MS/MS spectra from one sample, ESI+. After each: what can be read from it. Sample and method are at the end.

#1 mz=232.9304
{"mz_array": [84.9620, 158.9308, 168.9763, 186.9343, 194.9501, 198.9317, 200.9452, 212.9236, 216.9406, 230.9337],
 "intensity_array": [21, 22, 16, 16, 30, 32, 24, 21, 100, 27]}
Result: Likely inorganic or metal-containing ion. Confidence 0.80. Retention time: 144 s.

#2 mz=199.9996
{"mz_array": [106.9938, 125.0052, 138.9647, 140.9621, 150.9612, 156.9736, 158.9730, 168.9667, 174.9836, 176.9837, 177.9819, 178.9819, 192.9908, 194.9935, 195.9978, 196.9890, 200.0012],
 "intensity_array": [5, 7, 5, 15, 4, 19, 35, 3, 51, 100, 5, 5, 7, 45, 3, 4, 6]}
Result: Likely inorganic or metal-containing ion. Confidence 0.80. Retention time: 194 s.

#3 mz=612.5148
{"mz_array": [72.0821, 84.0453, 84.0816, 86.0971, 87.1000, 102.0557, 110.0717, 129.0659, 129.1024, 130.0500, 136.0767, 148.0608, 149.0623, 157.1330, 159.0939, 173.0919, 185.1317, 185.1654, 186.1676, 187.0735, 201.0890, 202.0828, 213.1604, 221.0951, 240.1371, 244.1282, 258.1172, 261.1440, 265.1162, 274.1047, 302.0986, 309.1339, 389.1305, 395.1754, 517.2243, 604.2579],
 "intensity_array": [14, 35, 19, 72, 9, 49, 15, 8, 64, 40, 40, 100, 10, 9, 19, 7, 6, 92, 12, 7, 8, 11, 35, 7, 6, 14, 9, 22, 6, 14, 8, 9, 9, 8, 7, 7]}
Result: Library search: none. Formula: undetermined. By mass alone: 173.0919 C7H13N2O3+, 136.0767 C8H10NO+, 130.0500 C5H8NO3+, 129.0659 C5H9N2O2+, 102.0557 C4H8NO2+, 86.0971 C5H12N+, 84.0816 C5H10N+, 84.0453 C4H6NO+. Commonly read as 136.0767 (tyrosine immonium), 86.0971 (leucine or isoleucine immonium), 84.0816 (lysine or pipecolate immonium), though other structures fit. Retention time: 198 s.

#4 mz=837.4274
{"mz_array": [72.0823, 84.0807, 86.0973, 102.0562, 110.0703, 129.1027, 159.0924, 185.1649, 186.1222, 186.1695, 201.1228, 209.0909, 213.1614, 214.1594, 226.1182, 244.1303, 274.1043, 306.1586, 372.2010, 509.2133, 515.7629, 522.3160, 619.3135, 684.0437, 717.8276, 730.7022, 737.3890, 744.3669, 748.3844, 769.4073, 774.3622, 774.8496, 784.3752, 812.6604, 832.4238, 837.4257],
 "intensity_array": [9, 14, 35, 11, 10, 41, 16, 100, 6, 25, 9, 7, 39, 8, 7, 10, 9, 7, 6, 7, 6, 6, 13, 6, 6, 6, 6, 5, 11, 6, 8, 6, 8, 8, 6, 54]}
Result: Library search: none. Formula: undetermined. By mass alone: 159.0924 C10H11N2+, 102.0562 C4H8NO2+, 86.0973 C5H12N+, 84.0807 C5H10N+. Commonly read as 159.0924 (tryptophan immonium), 86.0973 (leucine or isoleucine immonium), though other structures fit. Retention time: 207 s.

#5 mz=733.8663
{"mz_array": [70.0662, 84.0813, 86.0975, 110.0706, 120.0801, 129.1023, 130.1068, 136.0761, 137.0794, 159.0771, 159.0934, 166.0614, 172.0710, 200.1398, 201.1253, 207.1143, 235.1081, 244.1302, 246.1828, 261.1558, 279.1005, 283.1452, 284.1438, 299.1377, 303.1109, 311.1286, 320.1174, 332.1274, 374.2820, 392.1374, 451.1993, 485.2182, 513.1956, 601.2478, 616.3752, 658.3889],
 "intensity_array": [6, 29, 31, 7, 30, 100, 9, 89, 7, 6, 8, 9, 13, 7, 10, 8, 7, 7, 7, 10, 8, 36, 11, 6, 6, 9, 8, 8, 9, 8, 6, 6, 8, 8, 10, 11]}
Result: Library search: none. Formula: undetermined. By mass alone: 159.0771 C6H11N2O3+, 86.0975 C5H12N+, 84.0813 C5H10N+, 70.0662 C4H8N+. Commonly read as 86.0975 (leucine or isoleucine immonium), 84.0813 (lysine or pipecolate immonium), though other structures fit. Retention time: 226 s.

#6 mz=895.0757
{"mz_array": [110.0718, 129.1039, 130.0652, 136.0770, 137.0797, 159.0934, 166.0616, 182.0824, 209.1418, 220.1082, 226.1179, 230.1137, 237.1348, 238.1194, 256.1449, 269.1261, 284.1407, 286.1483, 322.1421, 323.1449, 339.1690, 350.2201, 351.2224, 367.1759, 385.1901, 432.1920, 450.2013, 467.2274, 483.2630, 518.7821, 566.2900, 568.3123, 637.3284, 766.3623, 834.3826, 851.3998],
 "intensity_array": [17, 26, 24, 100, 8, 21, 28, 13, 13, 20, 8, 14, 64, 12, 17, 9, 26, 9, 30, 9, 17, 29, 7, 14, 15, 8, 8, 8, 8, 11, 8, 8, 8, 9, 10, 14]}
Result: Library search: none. Formula: undetermined. By mass alone: 136.0770 C8H10NO+, 130.0652 C9H8N+. Commonly read as 136.0770 (tyrosine immonium), 130.0652 (indole methylene), though other structures fit. Retention time: 260 s.

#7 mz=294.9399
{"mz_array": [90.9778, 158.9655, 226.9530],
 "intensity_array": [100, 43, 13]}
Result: Likely inorganic or metal-containing ion. Confidence 0.80. Retention time: 685 s.

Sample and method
Organism or sample type: Mus musculus
Instrument: impact
Preparation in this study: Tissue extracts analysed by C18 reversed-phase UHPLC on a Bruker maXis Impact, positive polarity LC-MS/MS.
Method: C18 RP-UHPLC positive maXis Impact
Treatment: GBS colonization
Material: cervix
Tags: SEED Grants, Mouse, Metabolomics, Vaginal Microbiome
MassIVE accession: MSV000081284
